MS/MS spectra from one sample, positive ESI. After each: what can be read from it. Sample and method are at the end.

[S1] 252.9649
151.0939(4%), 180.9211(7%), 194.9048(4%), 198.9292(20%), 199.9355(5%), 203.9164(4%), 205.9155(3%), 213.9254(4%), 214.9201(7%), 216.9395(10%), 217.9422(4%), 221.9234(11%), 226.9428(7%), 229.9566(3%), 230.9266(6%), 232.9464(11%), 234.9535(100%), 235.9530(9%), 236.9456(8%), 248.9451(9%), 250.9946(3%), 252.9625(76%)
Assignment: Reads as inorganic or metal-containing ion. Estimated probability 0.80. Observed at 276 s.

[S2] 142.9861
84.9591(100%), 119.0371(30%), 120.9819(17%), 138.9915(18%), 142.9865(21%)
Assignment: Reads as inorganic or metal-containing ion. Estimated probability 0.80. Observed at 284 s.

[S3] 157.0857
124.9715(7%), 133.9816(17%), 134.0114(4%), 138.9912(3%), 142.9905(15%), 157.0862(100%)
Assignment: Reads as inorganic or metal-containing ion. This scan alone may not settle the call. Estimated probability 0.75. Observed at 300 s.

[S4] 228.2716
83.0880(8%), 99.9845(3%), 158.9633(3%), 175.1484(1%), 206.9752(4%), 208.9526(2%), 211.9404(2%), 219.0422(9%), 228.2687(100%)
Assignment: Tentative composition C15H34N+. This scan alone may not settle the call. Observed at 304 s.

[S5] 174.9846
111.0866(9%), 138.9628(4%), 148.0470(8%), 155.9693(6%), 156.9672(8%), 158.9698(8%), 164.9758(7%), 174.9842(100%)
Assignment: Reads as inorganic or metal-containing ion. This scan alone may not settle the call. Estimated probability 0.74. Observed at 295 s.

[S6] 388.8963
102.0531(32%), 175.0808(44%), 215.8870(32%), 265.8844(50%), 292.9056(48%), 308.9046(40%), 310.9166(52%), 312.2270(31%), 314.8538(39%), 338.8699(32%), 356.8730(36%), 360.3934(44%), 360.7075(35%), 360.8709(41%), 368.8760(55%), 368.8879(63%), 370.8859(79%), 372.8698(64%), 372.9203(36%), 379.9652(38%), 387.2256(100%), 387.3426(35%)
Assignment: Precursor loses H2O to 370.8859, HF to 368.8879, CH4O to 356.8730. No confident formula. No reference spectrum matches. Observed at 292 s.

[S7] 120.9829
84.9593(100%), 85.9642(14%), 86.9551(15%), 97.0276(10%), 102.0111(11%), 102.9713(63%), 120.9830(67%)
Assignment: Reads as inorganic or metal-containing ion. This scan alone may not settle the call. Estimated probability 0.73. Observed at 284 s.

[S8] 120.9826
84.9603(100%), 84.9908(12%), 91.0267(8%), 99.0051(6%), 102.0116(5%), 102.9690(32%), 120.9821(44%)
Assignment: Reads as inorganic or metal-containing ion. This scan alone may not settle the call. Estimated probability 0.61. Observed at 287 s.

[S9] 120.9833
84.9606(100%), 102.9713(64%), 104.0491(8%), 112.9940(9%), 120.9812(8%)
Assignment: Reads as inorganic or metal-containing ion. This scan alone may not settle the call. Estimated probability 0.78. Observed at 296 s.

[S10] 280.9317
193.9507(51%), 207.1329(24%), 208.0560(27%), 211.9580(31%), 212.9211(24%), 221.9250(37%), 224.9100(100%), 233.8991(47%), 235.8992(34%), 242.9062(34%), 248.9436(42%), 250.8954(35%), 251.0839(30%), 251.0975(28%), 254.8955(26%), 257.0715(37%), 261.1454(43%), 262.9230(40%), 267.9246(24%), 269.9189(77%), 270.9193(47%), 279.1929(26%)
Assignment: Precursor loses H2O to 262.9230. No confident formula. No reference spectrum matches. Observed at 277 s.

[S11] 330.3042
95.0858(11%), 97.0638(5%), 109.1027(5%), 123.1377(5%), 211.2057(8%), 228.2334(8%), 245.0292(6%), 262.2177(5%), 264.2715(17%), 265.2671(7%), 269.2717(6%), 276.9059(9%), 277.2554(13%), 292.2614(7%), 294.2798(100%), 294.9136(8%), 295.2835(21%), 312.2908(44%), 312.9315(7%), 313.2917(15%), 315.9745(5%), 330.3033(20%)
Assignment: Tentative composition C19H40NO3+. This scan alone may not settle the call. Estimated probability 0.84. Observed at 305 s.
Fragment ions: 95.0858 C7H11+ | 97.0638 C6H9O+ | 109.1027 C8H13+ | 211.2057 C14H27O+ | 228.2334 C14H30NO+ | 264.2715 C18H34N+ (CH6O3 lost) | 277.2554 C19H33O+ (2 H2O + NH3 lost) | 294.2798 C19H36NO+ (2 H2O lost) | 312.2908 C19H38NO2+ (H2O lost) | 330.3033 C19H40NO3+ (precursor)

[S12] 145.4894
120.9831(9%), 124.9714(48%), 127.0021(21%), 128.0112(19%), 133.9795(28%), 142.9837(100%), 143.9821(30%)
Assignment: Reads as inorganic or metal-containing ion. Estimated probability 0.80. Observed at 291 s.

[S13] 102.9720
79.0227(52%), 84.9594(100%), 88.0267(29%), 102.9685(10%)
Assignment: Reads as inorganic or metal-containing ion. This scan alone may not settle the call. Estimated probability 0.75. Observed at 302 s.

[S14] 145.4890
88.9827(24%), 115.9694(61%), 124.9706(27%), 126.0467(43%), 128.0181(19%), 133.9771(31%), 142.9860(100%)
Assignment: Reads as inorganic or metal-containing ion. Estimated probability 0.80. Observed at 300 s.

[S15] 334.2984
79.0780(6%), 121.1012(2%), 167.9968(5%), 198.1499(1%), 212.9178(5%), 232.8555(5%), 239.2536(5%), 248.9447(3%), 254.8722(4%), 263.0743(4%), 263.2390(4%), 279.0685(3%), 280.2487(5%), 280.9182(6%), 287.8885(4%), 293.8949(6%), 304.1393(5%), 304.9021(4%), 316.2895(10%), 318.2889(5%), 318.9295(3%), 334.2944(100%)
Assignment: Tentative composition C18H40NO4+. This scan alone may not settle the call. Observed at 288 s.

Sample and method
Species: Homo sapiens
MS platform: maXis
Preparation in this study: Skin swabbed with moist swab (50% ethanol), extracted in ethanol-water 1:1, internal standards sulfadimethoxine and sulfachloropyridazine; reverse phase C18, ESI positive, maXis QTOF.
Run details: material: facial skin swab; clinical group: healthy; method: C18 reverse phase, ESI positive, maXis; extract: ethanol-water 1:1
Data set: Shiseido skin samples
